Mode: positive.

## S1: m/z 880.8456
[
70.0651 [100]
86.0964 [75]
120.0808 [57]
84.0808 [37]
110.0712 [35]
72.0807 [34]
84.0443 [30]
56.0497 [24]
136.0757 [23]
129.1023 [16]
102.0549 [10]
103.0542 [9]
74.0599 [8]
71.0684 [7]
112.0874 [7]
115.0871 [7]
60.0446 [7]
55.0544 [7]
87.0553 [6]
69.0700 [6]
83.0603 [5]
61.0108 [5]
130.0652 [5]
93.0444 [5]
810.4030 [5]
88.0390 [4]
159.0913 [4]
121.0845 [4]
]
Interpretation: Low-mass fragments fit 136.0757 C8H10NO+, 130.0652 C9H8N+, 129.1023 C6H13N2O+, 120.0808 C8H10N+, 115.0871 C5H11N2O+, 110.0712 C5H8N3+, 103.0542 C8H7+, 102.0549 C4H8NO2+, 87.0553 C3H7N2O+, 86.0964 C5H12N+, 84.0808 C5H10N+, 84.0443 C4H6NO+, 83.0603 C4H7N2+, 74.0599 C3H8NO+, 72.0807 C4H10N+, 70.0651 C4H8N+, 69.0700 C5H9+, 60.0446 C2H6NO+, 56.0497 C3H6N+, 55.0544 C4H7+. Eluted at 317 s.

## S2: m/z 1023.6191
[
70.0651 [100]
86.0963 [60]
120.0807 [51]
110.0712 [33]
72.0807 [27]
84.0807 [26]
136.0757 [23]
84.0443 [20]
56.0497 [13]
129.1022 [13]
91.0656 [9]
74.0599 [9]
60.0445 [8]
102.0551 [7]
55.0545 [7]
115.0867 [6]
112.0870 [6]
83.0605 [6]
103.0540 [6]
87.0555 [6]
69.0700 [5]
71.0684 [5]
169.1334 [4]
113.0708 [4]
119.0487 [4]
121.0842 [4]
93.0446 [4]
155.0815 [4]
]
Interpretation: Low-mass fragments fit 136.0757 C8H10NO+, 129.1022 C6H13N2O+, 120.0807 C8H10N+, 115.0867 C5H11N2O+, 112.0870 C5H10N3+, 110.0712 C5H8N3+, 103.0540 C8H7+, 102.0551 C4H8NO2+, 87.0555 C3H7N2O+, 86.0963 C5H12N+, 84.0807 C5H10N+, 84.0443 C4H6NO+, 83.0605 C4H7N2+, 74.0599 C3H8NO+, 72.0807 C4H10N+, 70.0651 C4H8N+, 69.0700 C5H9+, 60.0445 C2H6NO+, 56.0497 C3H6N+, 55.0545 C4H7+. Eluted at 317 s.

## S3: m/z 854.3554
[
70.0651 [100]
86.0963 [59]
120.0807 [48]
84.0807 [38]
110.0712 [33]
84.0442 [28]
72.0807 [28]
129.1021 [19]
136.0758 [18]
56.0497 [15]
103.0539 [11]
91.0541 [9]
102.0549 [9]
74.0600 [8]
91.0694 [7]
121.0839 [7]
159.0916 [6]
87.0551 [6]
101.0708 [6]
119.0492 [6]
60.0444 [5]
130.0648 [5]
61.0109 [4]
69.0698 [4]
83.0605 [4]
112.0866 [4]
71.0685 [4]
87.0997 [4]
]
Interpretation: Low-mass fragments fit 159.0916 C10H11N2+, 136.0758 C8H10NO+, 129.1021 C6H13N2O+, 120.0807 C8H10N+, 110.0712 C5H8N3+, 103.0539 C8H7+, 102.0549 C4H8NO2+, 101.0708 C4H9N2O+, 91.0541 C7H7+, 87.0551 C3H7N2O+, 86.0963 C5H12N+, 84.0807 C5H10N+, 84.0442 C4H6NO+, 74.0600 C3H8NO+, 72.0807 C4H10N+, 70.0651 C4H8N+, 60.0444 C2H6NO+, 56.0497 C3H6N+. Eluted at 315 s.

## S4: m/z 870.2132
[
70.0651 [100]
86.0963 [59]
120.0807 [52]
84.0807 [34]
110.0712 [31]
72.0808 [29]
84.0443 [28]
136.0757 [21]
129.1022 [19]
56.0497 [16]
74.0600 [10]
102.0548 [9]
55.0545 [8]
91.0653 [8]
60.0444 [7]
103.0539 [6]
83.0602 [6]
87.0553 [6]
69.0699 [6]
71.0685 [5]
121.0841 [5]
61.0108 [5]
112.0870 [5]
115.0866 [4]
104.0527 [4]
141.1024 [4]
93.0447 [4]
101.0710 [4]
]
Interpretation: Low-mass fragments fit 136.0757 C8H10NO+, 129.1022 C6H13N2O+, 120.0807 C8H10N+, 110.0712 C5H8N3+, 103.0539 C8H7+, 102.0548 C4H8NO2+, 87.0553 C3H7N2O+, 86.0963 C5H12N+, 84.0807 C5H10N+, 84.0443 C4H6NO+, 83.0602 C4H7N2+, 74.0600 C3H8NO+, 72.0808 C4H10N+, 70.0651 C4H8N+, 69.0699 C5H9+, 60.0444 C2H6NO+, 56.0497 C3H6N+, 55.0545 C4H7+. Eluted at 318 s.

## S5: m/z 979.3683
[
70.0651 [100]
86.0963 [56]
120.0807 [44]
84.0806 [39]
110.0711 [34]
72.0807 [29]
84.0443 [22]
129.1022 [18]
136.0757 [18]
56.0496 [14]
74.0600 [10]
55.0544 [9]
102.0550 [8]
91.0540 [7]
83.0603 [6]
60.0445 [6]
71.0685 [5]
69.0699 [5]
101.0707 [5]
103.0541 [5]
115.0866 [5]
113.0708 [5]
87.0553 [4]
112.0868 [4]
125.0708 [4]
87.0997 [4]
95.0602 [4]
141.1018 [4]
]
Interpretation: Low-mass fragments fit 136.0757 C8H10NO+, 129.1022 C6H13N2O+, 120.0807 C8H10N+, 110.0711 C5H8N3+, 102.0550 C4H8NO2+, 101.0707 C4H9N2O+, 91.0540 C7H7+, 86.0963 C5H12N+, 84.0806 C5H10N+, 84.0443 C4H6NO+, 83.0603 C4H7N2+, 74.0600 C3H8NO+, 72.0807 C4H10N+, 70.0651 C4H8N+, 69.0699 C5H9+, 60.0445 C2H6NO+, 56.0496 C3H6N+, 55.0544 C4H7+. Eluted at 317 s.

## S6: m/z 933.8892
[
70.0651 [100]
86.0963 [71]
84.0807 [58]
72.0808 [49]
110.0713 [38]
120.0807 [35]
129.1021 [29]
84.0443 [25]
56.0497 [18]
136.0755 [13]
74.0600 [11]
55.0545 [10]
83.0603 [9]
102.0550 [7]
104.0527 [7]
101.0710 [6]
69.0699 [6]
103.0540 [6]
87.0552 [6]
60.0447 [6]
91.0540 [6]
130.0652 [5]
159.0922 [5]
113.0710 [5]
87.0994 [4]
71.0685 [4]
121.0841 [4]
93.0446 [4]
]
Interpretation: Low-mass fragments fit 136.0755 C8H10NO+, 130.0652 C9H8N+, 129.1021 C6H13N2O+, 120.0807 C8H10N+, 110.0713 C5H8N3+, 103.0540 C8H7+, 102.0550 C4H8NO2+, 101.0710 C4H9N2O+, 91.0540 C7H7+, 87.0552 C3H7N2O+, 86.0963 C5H12N+, 84.0807 C5H10N+, 84.0443 C4H6NO+, 83.0603 C4H7N2+, 74.0600 C3H8NO+, 72.0808 C4H10N+, 70.0651 C4H8N+, 69.0699 C5H9+, 60.0447 C2H6NO+, 56.0497 C3H6N+, 55.0545 C4H7+. Eluted at 314 s.

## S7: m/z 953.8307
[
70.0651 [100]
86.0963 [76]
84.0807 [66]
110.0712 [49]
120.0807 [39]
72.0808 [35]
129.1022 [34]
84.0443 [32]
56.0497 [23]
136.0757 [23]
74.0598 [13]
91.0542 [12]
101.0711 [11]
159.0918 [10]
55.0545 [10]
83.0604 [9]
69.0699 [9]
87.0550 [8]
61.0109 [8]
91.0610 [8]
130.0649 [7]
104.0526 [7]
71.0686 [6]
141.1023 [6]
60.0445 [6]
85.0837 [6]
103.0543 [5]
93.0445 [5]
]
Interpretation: Low-mass fragments fit 159.0918 C10H11N2+, 141.1023 C7H13N2O+, 136.0757 C8H10NO+, 130.0649 C9H8N+, 129.1022 C6H13N2O+, 120.0807 C8H10N+, 110.0712 C5H8N3+, 103.0543 C8H7+, 101.0711 C4H9N2O+, 93.0445 C5H5N2+, 91.0542 C7H7+, 87.0550 C3H7N2O+, 86.0963 C5H12N+, 84.0807 C5H10N+, 84.0443 C4H6NO+, 83.0604 C4H7N2+, 74.0598 C3H8NO+, 72.0808 C4H10N+, 70.0651 C4H8N+, 69.0699 C5H9+, 60.0445 C2H6NO+, 56.0497 C3H6N+, 55.0545 C4H7+. Eluted at 314 s.

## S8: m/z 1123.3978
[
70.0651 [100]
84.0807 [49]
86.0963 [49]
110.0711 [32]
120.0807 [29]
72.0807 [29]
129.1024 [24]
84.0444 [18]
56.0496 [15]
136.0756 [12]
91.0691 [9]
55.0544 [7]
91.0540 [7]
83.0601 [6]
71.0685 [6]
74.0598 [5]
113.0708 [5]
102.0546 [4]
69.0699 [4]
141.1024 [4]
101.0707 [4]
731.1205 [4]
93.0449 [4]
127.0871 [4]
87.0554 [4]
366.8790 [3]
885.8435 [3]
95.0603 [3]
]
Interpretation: Low-mass fragments fit 136.0756 C8H10NO+, 129.1024 C6H13N2O+, 120.0807 C8H10N+, 113.0708 C5H9N2O+, 110.0711 C5H8N3+, 91.0540 C7H7+, 86.0963 C5H12N+, 84.0807 C5H10N+, 84.0444 C4H6NO+, 83.0601 C4H7N2+, 74.0598 C3H8NO+, 72.0807 C4H10N+, 70.0651 C4H8N+, 56.0496 C3H6N+, 55.0544 C4H7+. Eluted at 314 s.

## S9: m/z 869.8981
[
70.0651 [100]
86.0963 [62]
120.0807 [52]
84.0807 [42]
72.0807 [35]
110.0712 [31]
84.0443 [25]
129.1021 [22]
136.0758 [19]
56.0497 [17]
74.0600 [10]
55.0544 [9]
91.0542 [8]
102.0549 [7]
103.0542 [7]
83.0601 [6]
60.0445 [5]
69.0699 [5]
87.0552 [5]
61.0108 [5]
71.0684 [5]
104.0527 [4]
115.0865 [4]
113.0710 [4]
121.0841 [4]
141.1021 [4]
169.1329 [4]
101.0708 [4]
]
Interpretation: Low-mass fragments fit 136.0758 C8H10NO+, 129.1021 C6H13N2O+, 120.0807 C8H10N+, 110.0712 C5H8N3+, 103.0542 C8H7+, 102.0549 C4H8NO2+, 91.0542 C7H7+, 86.0963 C5H12N+, 84.0807 C5H10N+, 84.0443 C4H6NO+, 83.0601 C4H7N2+, 74.0600 C3H8NO+, 72.0807 C4H10N+, 70.0651 C4H8N+, 69.0699 C5H9+, 60.0445 C2H6NO+, 56.0497 C3H6N+, 55.0544 C4H7+. Eluted at 316 s.

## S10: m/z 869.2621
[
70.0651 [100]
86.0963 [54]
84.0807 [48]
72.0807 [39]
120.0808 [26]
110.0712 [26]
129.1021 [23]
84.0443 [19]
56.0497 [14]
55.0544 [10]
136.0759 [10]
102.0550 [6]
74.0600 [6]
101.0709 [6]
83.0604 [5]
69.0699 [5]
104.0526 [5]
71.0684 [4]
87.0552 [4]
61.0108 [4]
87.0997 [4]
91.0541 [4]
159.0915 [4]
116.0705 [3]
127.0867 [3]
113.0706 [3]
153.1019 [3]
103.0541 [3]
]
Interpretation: Low-mass fragments fit 136.0759 C8H10NO+, 129.1021 C6H13N2O+, 120.0808 C8H10N+, 110.0712 C5H8N3+, 102.0550 C4H8NO2+, 101.0709 C4H9N2O+, 86.0963 C5H12N+, 84.0807 C5H10N+, 84.0443 C4H6NO+, 83.0604 C4H7N2+, 74.0600 C3H8NO+, 72.0807 C4H10N+, 70.0651 C4H8N+, 69.0699 C5H9+, 56.0497 C3H6N+, 55.0544 C4H7+. Eluted at 314 s.

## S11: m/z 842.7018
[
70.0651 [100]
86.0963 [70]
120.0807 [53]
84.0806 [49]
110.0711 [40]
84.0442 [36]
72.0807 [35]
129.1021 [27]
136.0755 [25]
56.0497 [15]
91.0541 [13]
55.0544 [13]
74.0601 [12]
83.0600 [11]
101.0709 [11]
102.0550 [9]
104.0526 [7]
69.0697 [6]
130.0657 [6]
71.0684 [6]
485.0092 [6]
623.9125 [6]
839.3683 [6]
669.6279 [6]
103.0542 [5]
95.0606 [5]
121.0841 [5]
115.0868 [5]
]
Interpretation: Low-mass fragments fit 136.0755 C8H10NO+, 129.1021 C6H13N2O+, 120.0807 C8H10N+, 110.0711 C5H8N3+, 103.0542 C8H7+, 102.0550 C4H8NO2+, 101.0709 C4H9N2O+, 95.0606 C5H7N2+, 91.0541 C7H7+, 86.0963 C5H12N+, 84.0806 C5H10N+, 84.0442 C4H6NO+, 83.0600 C4H7N2+, 74.0601 C3H8NO+, 72.0807 C4H10N+, 70.0651 C4H8N+, 69.0697 C5H9+, 56.0497 C3H6N+, 55.0544 C4H7+. Eluted at 315 s.

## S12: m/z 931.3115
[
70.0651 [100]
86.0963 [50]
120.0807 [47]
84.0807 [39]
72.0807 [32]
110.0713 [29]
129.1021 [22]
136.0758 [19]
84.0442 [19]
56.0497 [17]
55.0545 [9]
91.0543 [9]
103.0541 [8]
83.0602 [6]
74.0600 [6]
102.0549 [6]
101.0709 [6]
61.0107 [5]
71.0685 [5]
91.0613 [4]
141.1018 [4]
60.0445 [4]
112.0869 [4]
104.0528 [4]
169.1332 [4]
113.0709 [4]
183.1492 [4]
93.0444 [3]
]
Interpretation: Low-mass fragments fit 136.0758 C8H10NO+, 129.1021 C6H13N2O+, 120.0807 C8H10N+, 110.0713 C5H8N3+, 103.0541 C8H7+, 102.0549 C4H8NO2+, 101.0709 C4H9N2O+, 91.0543 C7H7+, 86.0963 C5H12N+, 84.0807 C5H10N+, 84.0442 C4H6NO+, 83.0602 C4H7N2+, 74.0600 C3H8NO+, 72.0807 C4H10N+, 70.0651 C4H8N+, 56.0497 C3H6N+, 55.0545 C4H7+. Eluted at 317 s.

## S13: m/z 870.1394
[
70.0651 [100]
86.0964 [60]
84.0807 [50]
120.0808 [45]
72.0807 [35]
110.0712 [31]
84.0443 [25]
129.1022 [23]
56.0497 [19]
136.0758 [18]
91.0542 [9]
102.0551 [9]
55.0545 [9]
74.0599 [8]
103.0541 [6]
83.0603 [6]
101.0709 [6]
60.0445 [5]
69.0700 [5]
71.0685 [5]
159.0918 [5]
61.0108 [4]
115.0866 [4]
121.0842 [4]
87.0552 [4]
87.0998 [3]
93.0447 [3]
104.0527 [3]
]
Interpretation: Low-mass fragments fit 136.0758 C8H10NO+, 129.1022 C6H13N2O+, 120.0808 C8H10N+, 110.0712 C5H8N3+, 103.0541 C8H7+, 102.0551 C4H8NO2+, 101.0709 C4H9N2O+, 91.0542 C7H7+, 86.0964 C5H12N+, 84.0807 C5H10N+, 84.0443 C4H6NO+, 83.0603 C4H7N2+, 74.0599 C3H8NO+, 72.0807 C4H10N+, 70.0651 C4H8N+, 69.0700 C5H9+, 60.0445 C2H6NO+, 56.0497 C3H6N+, 55.0545 C4H7+. Eluted at 316 s.

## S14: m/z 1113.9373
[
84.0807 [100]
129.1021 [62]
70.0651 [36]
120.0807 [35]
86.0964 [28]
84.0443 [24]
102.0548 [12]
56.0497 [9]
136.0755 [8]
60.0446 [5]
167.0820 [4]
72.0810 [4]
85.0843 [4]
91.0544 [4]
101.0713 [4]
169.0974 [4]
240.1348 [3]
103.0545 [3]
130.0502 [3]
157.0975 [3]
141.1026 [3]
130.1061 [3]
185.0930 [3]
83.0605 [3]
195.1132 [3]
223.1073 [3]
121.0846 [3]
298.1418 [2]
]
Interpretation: Low-mass fragments fit 136.0755 C8H10NO+, 129.1021 C6H13N2O+, 120.0807 C8H10N+, 102.0548 C4H8NO2+, 86.0964 C5H12N+, 84.0807 C5H10N+, 84.0443 C4H6NO+, 70.0651 C4H8N+, 60.0446 C2H6NO+, 56.0497 C3H6N+. Eluted at 315 s.

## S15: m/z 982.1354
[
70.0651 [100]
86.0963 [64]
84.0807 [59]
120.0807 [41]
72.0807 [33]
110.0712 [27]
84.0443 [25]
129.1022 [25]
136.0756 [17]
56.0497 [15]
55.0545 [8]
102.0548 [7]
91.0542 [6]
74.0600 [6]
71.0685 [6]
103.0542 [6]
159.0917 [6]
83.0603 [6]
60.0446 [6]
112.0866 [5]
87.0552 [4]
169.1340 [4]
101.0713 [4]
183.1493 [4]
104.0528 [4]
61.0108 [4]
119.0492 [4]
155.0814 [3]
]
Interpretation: Low-mass fragments fit 159.0917 C10H11N2+, 136.0756 C8H10NO+, 129.1022 C6H13N2O+, 120.0807 C8H10N+, 110.0712 C5H8N3+, 103.0542 C8H7+, 102.0548 C4H8NO2+, 91.0542 C7H7+, 86.0963 C5H12N+, 84.0807 C5H10N+, 84.0443 C4H6NO+, 83.0603 C4H7N2+, 74.0600 C3H8NO+, 72.0807 C4H10N+, 70.0651 C4H8N+, 60.0446 C2H6NO+, 56.0497 C3H6N+, 55.0545 C4H7+. Eluted at 314 s.

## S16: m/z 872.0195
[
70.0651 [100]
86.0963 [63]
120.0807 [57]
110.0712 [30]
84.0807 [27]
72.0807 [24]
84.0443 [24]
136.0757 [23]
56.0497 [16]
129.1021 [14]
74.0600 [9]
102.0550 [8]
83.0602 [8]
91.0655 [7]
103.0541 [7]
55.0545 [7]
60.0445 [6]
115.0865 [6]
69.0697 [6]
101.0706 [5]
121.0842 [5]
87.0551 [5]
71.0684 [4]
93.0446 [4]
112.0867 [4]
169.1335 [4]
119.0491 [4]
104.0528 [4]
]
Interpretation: Low-mass fragments fit 136.0757 C8H10NO+, 129.1021 C6H13N2O+, 120.0807 C8H10N+, 115.0865 C5H11N2O+, 110.0712 C5H8N3+, 103.0541 C8H7+, 102.0550 C4H8NO2+, 101.0706 C4H9N2O+, 87.0551 C3H7N2O+, 86.0963 C5H12N+, 84.0807 C5H10N+, 84.0443 C4H6NO+, 83.0602 C4H7N2+, 74.0600 C3H8NO+, 72.0807 C4H10N+, 70.0651 C4H8N+, 69.0697 C5H9+, 60.0445 C2H6NO+, 56.0497 C3H6N+, 55.0545 C4H7+. Eluted at 317 s.

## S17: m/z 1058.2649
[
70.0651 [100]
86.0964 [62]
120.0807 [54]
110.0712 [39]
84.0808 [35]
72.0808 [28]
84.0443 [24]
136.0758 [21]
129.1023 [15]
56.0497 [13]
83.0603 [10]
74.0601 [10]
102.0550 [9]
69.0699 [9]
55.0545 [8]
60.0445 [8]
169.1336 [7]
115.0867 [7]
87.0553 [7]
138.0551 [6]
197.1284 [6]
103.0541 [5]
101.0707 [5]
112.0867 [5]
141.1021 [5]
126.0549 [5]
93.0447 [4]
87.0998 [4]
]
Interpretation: Low-mass fragments fit 169.1336 C9H17N2O+, 138.0551 C7H8NO2+, 136.0758 C8H10NO+, 129.1023 C6H13N2O+, 120.0807 C8H10N+, 115.0867 C5H11N2O+, 110.0712 C5H8N3+, 103.0541 C8H7+, 102.0550 C4H8NO2+, 101.0707 C4H9N2O+, 87.0553 C3H7N2O+, 86.0964 C5H12N+, 84.0808 C5H10N+, 84.0443 C4H6NO+, 83.0603 C4H7N2+, 74.0601 C3H8NO+, 72.0808 C4H10N+, 70.0651 C4H8N+, 69.0699 C5H9+, 60.0445 C2H6NO+, 56.0497 C3H6N+, 55.0545 C4H7+. Eluted at 318 s.

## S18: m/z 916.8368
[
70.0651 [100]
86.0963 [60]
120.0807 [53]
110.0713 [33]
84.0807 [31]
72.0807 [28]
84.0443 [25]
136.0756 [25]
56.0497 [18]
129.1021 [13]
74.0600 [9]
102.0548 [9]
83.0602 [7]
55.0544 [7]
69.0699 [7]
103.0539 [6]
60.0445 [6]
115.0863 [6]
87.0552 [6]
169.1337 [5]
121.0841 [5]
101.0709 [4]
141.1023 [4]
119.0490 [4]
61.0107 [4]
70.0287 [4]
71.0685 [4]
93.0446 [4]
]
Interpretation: Low-mass fragments fit 169.1337 C9H17N2O+, 136.0756 C8H10NO+, 129.1021 C6H13N2O+, 120.0807 C8H10N+, 115.0863 C5H11N2O+, 110.0713 C5H8N3+, 103.0539 C8H7+, 102.0548 C4H8NO2+, 87.0552 C3H7N2O+, 86.0963 C5H12N+, 84.0807 C5H10N+, 84.0443 C4H6NO+, 83.0602 C4H7N2+, 74.0600 C3H8NO+, 72.0807 C4H10N+, 70.0651 C4H8N+, 69.0699 C5H9+, 60.0445 C2H6NO+, 56.0497 C3H6N+, 55.0544 C4H7+. Eluted at 316 s.

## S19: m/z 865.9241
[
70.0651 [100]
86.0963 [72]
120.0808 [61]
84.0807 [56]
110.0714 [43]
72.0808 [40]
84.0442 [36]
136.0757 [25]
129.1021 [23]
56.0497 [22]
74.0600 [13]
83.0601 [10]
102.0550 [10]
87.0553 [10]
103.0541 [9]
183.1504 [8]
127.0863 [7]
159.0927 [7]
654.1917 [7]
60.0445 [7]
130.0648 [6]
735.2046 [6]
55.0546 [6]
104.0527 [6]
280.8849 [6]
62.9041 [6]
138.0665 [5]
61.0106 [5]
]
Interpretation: Low-mass fragments fit 136.0757 C8H10NO+, 130.0648 C9H8N+, 129.1021 C6H13N2O+, 127.0863 C6H11N2O+, 120.0808 C8H10N+, 110.0714 C5H8N3+, 103.0541 C8H7+, 102.0550 C4H8NO2+, 87.0553 C3H7N2O+, 86.0963 C5H12N+, 84.0807 C5H10N+, 84.0442 C4H6NO+, 83.0601 C4H7N2+, 74.0600 C3H8NO+, 72.0808 C4H10N+, 70.0651 C4H8N+, 60.0445 C2H6NO+, 56.0497 C3H6N+, 55.0546 C4H7+. Eluted at 316 s.

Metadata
Species: Mus musculus
MS platform: Q Exactive
Extract: 70% methanol
Material: kidney
Genotype: wild type
Study: BAAT knockout mouse metabolome
